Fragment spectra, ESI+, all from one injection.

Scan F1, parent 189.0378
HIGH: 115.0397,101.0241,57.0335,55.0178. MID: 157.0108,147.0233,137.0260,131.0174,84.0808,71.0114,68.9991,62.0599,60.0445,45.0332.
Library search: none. No confident formula. Neutral losses: CH4O to 157.0108. Fragments with one fitting formula: 57.0335 C3H5O+, 55.0178 C3H3O+, 45.0332 C2H5O+. tR 92 s.

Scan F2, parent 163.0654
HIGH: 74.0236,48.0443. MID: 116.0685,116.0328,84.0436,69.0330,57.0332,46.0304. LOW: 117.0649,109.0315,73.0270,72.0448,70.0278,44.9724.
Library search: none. No confident formula. tR 102 s.

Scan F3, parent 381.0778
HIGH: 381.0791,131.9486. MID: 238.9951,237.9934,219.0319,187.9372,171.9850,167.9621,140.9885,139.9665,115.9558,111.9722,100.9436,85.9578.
Likely inorganic or metal-containing ion. Confidence 0.65. tR 105 s.

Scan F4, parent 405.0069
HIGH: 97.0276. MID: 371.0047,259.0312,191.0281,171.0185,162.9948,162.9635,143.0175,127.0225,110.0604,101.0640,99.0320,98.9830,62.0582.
Likely Uridine 5'-diphosphate, O=c1ccn(C2OC(COP(=O)(O)OP(=O)(O)O)C(O)C2O)c(=O)[nH]1 (C9H14N2O12P2, [M+H]+). This scan alone may not settle the call. Confidence 0.71. tR 117 s.
Assigned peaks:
259.0312 C5H12N2O8P+
110.0604 C6H8NO+
98.9830 H4O4P+
97.0276 C5H5O2+
Ranked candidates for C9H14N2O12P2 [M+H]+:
Uridine 5'-diphosphate, O=c1ccn(C2OC(COP(=O)(O)OP(=O)(O)O)C(O)C2O)c(=O)[nH]1: 0.71
O=c1cc(P(=O)(O)O)n(C2OC(COP(=O)(O)O)C(O)C2O)c(=O)[nH]1: 0.04
COP(=O)(OC1OC(n2ccc(=O)[nH]c2=O)C(O)C1O)OP(=O)(O)O: 0.03
O=c1ccn(C2(P(=O)(O)O)OC(CO)C(O)C2(O)P(=O)(O)O)c(=O)[nH]1: 0.03
other: 0.19

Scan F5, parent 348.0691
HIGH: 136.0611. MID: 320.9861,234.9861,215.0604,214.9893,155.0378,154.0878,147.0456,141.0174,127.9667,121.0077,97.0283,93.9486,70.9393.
[M+H]+ of C10H14N5O7P; a weak lead is adenosine 5'-monophosphate, Nc1ncnc2c1ncn2C1OC(COP(=O)(O)O)C(O)C1O or something close to it. Class: Purine nucleotides. Confidence 0.60. tR 127 s.
Assigned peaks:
234.9861 C4H4N4O6P+
141.0174 C6H5O4+
97.0283 C5H5O2+
Ranked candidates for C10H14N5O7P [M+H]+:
adenosine 5'-monophosphate, Nc1ncnc2c1ncn2C1OC(COP(=O)(O)O)C(O)C1O: 0.29
2'-Adenylic acid, Nc1ncnc2c1ncn2C1OC(CO)C(O)C1OP(=O)(O)O: 0.16
3'-AMP, Nc1ncnc2c1ncn2C1OC(CO)C(OP(=O)(O)O)C1O: 0.05
N=c1ncn(C2OC(COP(=O)(O)O)C(O)C2O)c2nc[nH]c12: 0.05
other: 0.45

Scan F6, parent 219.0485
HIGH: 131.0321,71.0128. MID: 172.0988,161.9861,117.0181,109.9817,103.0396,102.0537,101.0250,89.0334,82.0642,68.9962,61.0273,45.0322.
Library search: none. No confident formula. Fragments with one fitting formula: 117.0181 C4H5O4+, 71.0128 C3H3O2+. tR 130 s.

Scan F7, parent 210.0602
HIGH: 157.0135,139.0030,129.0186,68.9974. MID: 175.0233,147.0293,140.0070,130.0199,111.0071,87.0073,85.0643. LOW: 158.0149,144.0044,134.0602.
Likely Citric acid, O=C(O)CC(O)(CC(=O)O)C(=O)O (C6H8O7, [M+NH4]+). Confidence 0.81. tR 131 s.
Assigned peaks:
175.0233 C6H7O6+ loss of H2O + NH3
157.0135 C6H5O5+ loss of 2 H2O + NH3
147.0293 C5H7O5+ loss of CH5NO2
129.0186 C5H5O4+ loss of CH7NO3
111.0071 C5H3O3+ loss of CH9NO4
87.0073 C3H3O3+
85.0643 C5H9O+
68.9974 C3HO2+
Ranked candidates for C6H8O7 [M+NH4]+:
Citric acid, O=C(O)CC(O)(CC(=O)O)C(=O)O: 0.81
other: 0.19

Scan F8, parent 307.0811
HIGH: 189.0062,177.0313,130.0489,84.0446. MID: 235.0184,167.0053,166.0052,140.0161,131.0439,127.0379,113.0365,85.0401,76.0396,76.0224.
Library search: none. No confident formula. Fragments with one fitting formula: 84.0446 C4H6NO+, 76.0396 C2H6NO2+. Commonly read as 84.0446 (glutamate or glutamine fragment), though other structures fit. tR 131 s.

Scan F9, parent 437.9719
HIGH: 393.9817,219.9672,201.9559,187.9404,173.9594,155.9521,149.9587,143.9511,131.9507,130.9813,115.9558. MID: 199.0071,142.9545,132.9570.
Likely inorganic or metal-containing ion. Confidence 0.65. tR 132 s.

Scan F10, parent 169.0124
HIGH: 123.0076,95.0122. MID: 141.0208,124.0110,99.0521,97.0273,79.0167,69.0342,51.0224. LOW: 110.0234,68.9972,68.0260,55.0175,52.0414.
Likely formula C7H4O5 ([M+H]+, ion C7H5O5+). This scan alone may not settle the call. Confidence 0.82. tR 133 s.
Assigned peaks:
97.0273 C5H5O2+ loss of C2O3
95.0122 C5H3O2+ loss of C2H2O3
79.0167 C5H3O+ loss of C2H2O4
69.0342 C4H5O+ loss of C3O4
68.9972 C3HO2+
55.0175 C3H3O+
51.0224 C4H3+
Ranked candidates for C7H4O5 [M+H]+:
6-hydroxy-3,4-dioxocyclohexa-1,5-diene-1-carboxylic acid, O=C(O)C1=CC(=O)C(=O)C=C1O: 0.09
O=C(O)c1ccc(O)c2ooc12: 0.08
6-formyl-4-oxopyran-2-carboxylic acid, O=Cc1cc(=O)cc(C(=O)O)o1: 0.03
3-(2,5-dioxofuran-3-yl)prop-2-enoic acid, O=C(O)C=CC1=CC(=O)OC1=O: 0.03
other: 0.77

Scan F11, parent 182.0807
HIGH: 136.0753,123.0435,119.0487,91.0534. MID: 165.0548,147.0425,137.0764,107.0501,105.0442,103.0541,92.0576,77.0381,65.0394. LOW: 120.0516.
Likely Tyrosine, NC(Cc1ccc(O)cc1)C(=O)O (C9H11NO3, [M+H]+). Confidence 0.89. tR 134 s.
Assigned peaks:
165.0548 C9H9O3+ loss of NH3
136.0753 C8H10NO+ tyrosine immonium
123.0435 C7H7O2+ loss of C2H5NO
119.0487 C8H7O+ loss of CH5NO2
103.0541 C8H7+ loss of CH5NO3
91.0534 C7H7+ benzyl/tropylium
77.0381 C6H5+ phenyl
65.0394 C5H5+
Ranked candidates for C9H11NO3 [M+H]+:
Tyrosine, NC(Cc1ccc(O)cc1)C(=O)O: 0.89
other: 0.11

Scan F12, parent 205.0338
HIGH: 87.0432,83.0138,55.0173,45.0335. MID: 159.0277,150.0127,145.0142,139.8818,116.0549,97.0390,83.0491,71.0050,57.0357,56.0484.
Ion formula probably C7H9O7+. Confidence 0.89. tR 136 s.
Assigned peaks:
159.0277 C6H7O5+ loss of CH2O2
87.0432 C4H7O2+
83.0491 C5H7O+
55.0173 C3H3O+
45.0335 C2H5O+

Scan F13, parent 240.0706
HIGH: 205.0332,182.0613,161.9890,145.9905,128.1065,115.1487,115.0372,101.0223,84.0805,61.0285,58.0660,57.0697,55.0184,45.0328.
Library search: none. No confident formula. Neutral losses: H2O + NH3 to 205.0332. Fragments with one fitting formula: 61.0285 C2H5O2+, 57.0697 C4H9+. tR 137 s.

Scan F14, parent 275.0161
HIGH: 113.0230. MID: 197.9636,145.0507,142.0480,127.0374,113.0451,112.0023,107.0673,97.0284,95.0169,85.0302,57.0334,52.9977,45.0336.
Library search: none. No confident formula. Fragments with one fitting formula: 113.0230 C5H5O3+, 112.0023 C4H2NO3+, 97.0284 C5H5O2+, 57.0334 C3H5O+, 45.0336 C2H5O+. tR 138 s.

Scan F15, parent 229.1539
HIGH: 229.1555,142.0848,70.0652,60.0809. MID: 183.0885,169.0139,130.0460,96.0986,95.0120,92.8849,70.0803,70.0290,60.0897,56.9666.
Ion formula probably C11H21N2O3+. tR 139 s.

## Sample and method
Acquired on: Bruker Daltonics maXis series
Run type: pooled QC
Method: concentrated injection, positive mode
Data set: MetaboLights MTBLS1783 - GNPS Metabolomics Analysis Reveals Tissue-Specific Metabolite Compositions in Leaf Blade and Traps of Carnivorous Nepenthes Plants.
Keywords: GNPS Metabolomics MetaboLights
